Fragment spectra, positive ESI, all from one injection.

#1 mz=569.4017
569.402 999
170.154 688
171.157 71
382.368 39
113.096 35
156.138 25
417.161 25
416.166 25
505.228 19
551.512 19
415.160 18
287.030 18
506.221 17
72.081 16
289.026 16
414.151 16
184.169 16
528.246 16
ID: Composition C30H58NaO8+; not identified further. This ion alone may not settle the call. Retention time: 8.5 min.

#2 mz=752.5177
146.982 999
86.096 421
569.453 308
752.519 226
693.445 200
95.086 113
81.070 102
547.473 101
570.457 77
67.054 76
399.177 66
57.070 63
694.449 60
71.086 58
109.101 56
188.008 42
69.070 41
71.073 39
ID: Ion C40H76NNaO8P+, likely [M+Na]+ of C40H76NO8P; structure open. Likely class: Glycerophospholipids. Retention time: 8.5 min.
Assigned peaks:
- 57.070 C4H9+
- 67.054 C5H7+
- 69.070 C5H9+
- 71.086 C5H11+
- 81.070 C6H9+
- 86.096 C5H12N+
- 95.086 C7H11+
- 109.101 C8H13+
- 146.982 C2H5NaO4P+
- 188.008 C4H8NNaO4P+
- 547.473 C35H63O4+
- 693.445 C37H67NaO8P+ (loss of C3H9N)
- 752.519 C40H76NNaO8P+ (precursor)

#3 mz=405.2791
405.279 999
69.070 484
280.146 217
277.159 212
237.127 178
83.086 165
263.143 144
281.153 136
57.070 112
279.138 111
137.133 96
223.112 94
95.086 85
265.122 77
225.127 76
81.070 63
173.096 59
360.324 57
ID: Ion formula probably C28H37O2+. Retention time: 8.5 min.
Assigned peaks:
- 57.070 C4H9+
- 69.070 C5H9+
- 81.070 C6H9+
- 83.086 C6H11+
- 95.086 C7H11+
- 137.133 C10H17+
- 173.096 C12H13O+
- 223.112 C16H15O+
- 225.127 C16H17O+
- 237.127 C17H17O+
- 263.143 C19H19O+
- 265.122 C18H17O2+
- 277.159 C20H21O+
- 279.138 C19H19O2+
- 280.146 C19H20O2+•
- 281.153 C19H21O2+
- 405.279 C28H37O2+ (precursor)

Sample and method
Species: Alternaria
Instrument: Q Exactive
Study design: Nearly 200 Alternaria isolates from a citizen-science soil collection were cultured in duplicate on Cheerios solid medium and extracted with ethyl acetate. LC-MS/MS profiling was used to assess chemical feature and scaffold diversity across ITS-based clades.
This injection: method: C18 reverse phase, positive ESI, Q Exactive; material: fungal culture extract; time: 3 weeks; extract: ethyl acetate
Data set: Chemical and Genetic Fungal Diversity
